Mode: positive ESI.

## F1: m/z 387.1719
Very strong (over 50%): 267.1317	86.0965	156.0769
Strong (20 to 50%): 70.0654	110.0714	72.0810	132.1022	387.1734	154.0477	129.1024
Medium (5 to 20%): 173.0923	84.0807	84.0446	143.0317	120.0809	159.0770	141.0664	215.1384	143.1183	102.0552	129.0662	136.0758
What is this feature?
Small ions: 173.0923 C7H13N2O3+, 159.0770 C6H11N2O3+, 156.0769 C6H10N3O2+, 143.1183 C7H15N2O+, 141.0664 C6H9N2O2+, 136.0758 C8H10NO+, 132.1022 C6H14NO2+, 129.1024 C6H13N2O+, 129.0662 C5H9N2O2+, 120.0809 C8H10N+, 110.0714 C5H8N3+, 102.0552 C4H8NO2+, 86.0965 C5H12N+, 84.0807 C5H10N+, 84.0446 C4H6NO+, 72.0810 C4H10N+, 70.0654 C4H8N+. Eluted at 1.1 min.

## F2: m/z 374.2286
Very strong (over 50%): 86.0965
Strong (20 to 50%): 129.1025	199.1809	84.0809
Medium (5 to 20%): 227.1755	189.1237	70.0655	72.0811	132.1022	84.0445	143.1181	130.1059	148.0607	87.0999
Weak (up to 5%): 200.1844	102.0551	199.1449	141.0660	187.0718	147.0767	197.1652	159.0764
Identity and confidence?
Tentatively Ile-Ile-Glu, CCC(C)C(N)C(=O)NC(C(=O)NC(CCC(=O)O)C(=O)O)C(C)CC or a related isomer (C17H31N3O6, [M+H]+). (p = 0.51). Eluted at 1.1 min.
Structure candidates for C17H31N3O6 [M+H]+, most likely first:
  Ile-Ile-Glu, CCC(C)C(N)C(=O)NC(C(=O)NC(CCC(=O)O)C(=O)O)C(C)CC: 0.16
  Leu-Leu-Glu, CC(C)CC(N)C(=O)NC(CC(C)C)C(=O)NC(CCC(=O)O)C(=O)O: 0.10
  Ile-Leu-Glu, CCC(C)C(N)C(=O)NC(CC(C)C)C(=O)NC(CCC(=O)O)C(=O)O: 0.07
  Leu-Ile-Glu, CCC(C)C(NC(=O)C(N)CC(C)C)C(=O)NC(CCC(=O)O)C(=O)O: 0.05
  not listed: 0.62
Peak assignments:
  227.1755 C12H23N2O2+ (loss of C5H9NO4)
  199.1809 C11H23N2O+ (loss of C6H9NO5)
  199.1449 C10H19N2O2+ (loss of C7H13NO4)
  189.1237 C8H17N2O3+ (loss of C9H15NO3)
  187.0718 C7H11N2O4+ (loss of C10H21NO2)
  148.0607 C5H10NO4+
  143.1181 C7H15N2O+
  141.0660 C6H9N2O2+
  132.1022 C6H14NO2+
  129.1025 C6H13N2O+
  102.0551 C4H8NO2+
  86.0965 C5H12N+
  84.0809 C5H10N+
  84.0445 C4H6NO+
  72.0811 C4H10N+
  70.0655 C4H8N+

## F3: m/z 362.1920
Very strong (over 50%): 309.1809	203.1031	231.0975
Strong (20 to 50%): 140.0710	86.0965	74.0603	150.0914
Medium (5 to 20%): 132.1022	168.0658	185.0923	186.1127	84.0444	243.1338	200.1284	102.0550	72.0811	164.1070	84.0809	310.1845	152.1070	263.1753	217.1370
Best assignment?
C15H28N3O7+; most likely C15H27N3O7 as [M+H]+. No structure assigned. (p = 0.98). Eluted at 1.1 min.
Structure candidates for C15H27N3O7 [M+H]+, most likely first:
  Thr-Glu-Leu, CC(C)CC(NC(=O)C(CCC(=O)O)NC(=O)C(N)C(C)O)C(=O)O: 0.06
  Thr-Glu-Ile, CCC(C)C(NC(=O)C(CCC(=O)O)NC(=O)C(N)C(C)O)C(=O)O: 0.05
  not listed: 0.89
Peak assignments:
  243.1338 C11H19N2O4+ (loss of C4H9NO3)
  231.0975 C9H15N2O5+ (loss of C6H13NO2)
  203.1031 C8H15N2O4+ (loss of C7H13NO3)
  200.1284 C10H18NO3+ (loss of C5H10N2O4)
  186.1127 C9H16NO3+ (loss of C6H12N2O4)
  185.0923 C8H13N2O3+ (loss of C7H15NO4)
  168.0658 C8H10NO3+ (loss of C7H18N2O4)
  164.1070 C10H14NO+ (loss of C5H14N2O6)
  152.1070 C9H14NO+
  150.0914 C9H12NO+
  140.0710 C7H10NO2+
  132.1022 C6H14NO2+
  102.0550 C4H8NO2+
  86.0965 C5H12N+
  84.0809 C5H10N+
  84.0444 C4H6NO+
  74.0603 C3H8NO+
  72.0811 C4H10N+

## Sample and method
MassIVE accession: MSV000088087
